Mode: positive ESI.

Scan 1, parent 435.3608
98.9843: 100 H4O4P+ / 172.1121: 32 / 116.9934: 24 / 433.4158: 6 / 185.1209: 6 / 173.1102: 5 / 433.4713: 4 / 157.1249: 4 / 133.0885: 4
Result: Best ion formula, uncertain: C24H52O4P+. Class: Organic phosphoric acids and derivatives. tR 596 s.
Possible structures for C24H51O4P [M+H]+ (probability): Tris(2-ethylhexyl)phosphate, CCCCC(CC)COP(=O)(OCC(CC)CCCC)OCC(CC)CCCC: 35%; didodecyl hydrogen phosphate, CCCCCCCCCCCCOP(=O)(O)OCCCCCCCCCCCC: 4%; none of these: 61%

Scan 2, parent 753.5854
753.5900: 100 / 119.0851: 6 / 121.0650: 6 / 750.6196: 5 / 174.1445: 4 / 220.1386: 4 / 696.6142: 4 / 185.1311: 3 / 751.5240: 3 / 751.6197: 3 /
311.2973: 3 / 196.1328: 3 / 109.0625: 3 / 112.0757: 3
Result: Low-mass fragments fit 121.0650 C8H9O+, 119.0851 C9H11+, 112.0757 C6H10NO+. No confident formula. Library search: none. tR 580 s.

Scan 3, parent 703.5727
227.2005: 100 C14H27O2+ / 283.2631: 92 C18H35O2+ / 255.2319: 60 C16H31O2+ / 284.2669: 18 / 228.2033: 13 / 256.2351: 11
Result: [M+H]+ of C40H78O9; probably CCCCCCCCCCCCCCCC(=O)OCCOCCOCCOCCOCCOCCOC(=O)CCCCCCCCCCC or a near isomer. tR 549 s.

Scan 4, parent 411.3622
411.3621: 100 C29H47O+ (precursor) / 83.0860: 52 C6H11+ / 97.0657: 14 C6H9O+ / 109.0649: 9 C7H9O+ / 161.1008: 9 / 107.0862: 9 C8H11+ / 81.0718: 9 / 110.0657: 8 / 139.1459: 7 / 97.1035: 6 /
109.1052: 6 / 409.3948: 6 / 173.1282: 5 / 149.1298: 5
Result: Best ion formula, uncertain: C29H47O+. tR 550 s.
Possible structures for C29H46O [M+H]+ (probability): Stigmasta-4,22-dien-3-one, CCC(C=CC(C)C1CCC2C3CCC4=CC(=O)CCC4(C)C3CCC12C)C(C)C: 21%; CC(C)=C(C)CCC(C)C1CCC2C3C(C)CC4=CC(=O)CCC4(C)C3CCC12C: 13%; C=C(C)C(C)CCC(C)C1CCC2C3=CC=C4C(C)C(O)CCC4(C)C3CCC21C: 5%; CCC(=CCC(C)C1CCC2C3CCC4=CC(=O)CCC4(C)C3CCC12C)C(C)C: 4%; none of these: 57%

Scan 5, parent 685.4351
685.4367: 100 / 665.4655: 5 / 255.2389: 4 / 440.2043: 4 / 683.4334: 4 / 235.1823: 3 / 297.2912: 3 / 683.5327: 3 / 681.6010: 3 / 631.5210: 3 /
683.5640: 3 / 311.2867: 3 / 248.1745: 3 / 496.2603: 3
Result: Composition C42H63NaO4P+; not identified further. Another ion of the same compound would help confirm this. tR 572 s.

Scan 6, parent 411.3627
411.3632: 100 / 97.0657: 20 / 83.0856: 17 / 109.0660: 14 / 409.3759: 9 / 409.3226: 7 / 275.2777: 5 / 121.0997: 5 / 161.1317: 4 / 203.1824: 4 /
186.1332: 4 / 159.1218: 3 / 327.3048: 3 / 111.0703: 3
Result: Best ion formula, uncertain: C29H47O+. tR 551 s.

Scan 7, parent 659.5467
283.2634: 100 C18H35O2+ / 227.2005: 79 C14H27O2+ / 255.2318: 43 C16H31O2+ / 284.2658: 20 / 228.2020: 15 / 311.2955: 11 C20H39O2+ / 256.2343: 9 / 199.1694: 6 C12H23O2+
Result: Best ion formula, uncertain: C38H75O8+. Another ion of the same compound would help confirm this. tR 557 s.

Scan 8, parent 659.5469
283.2631: 100 C18H35O2+ / 227.2007: 95 C14H27O2+ / 255.2309: 71 C16H31O2+ / 228.2022: 14 / 284.2682: 12 / 256.2375: 11
Result: Best ion formula, uncertain: C38H75O8+. Another ion of the same compound would help confirm this. tR 555 s.

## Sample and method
Organism or sample type: Homo sapiens
Mass spectrometer: maXis
Method: maXis QTOF LC-MS
Title: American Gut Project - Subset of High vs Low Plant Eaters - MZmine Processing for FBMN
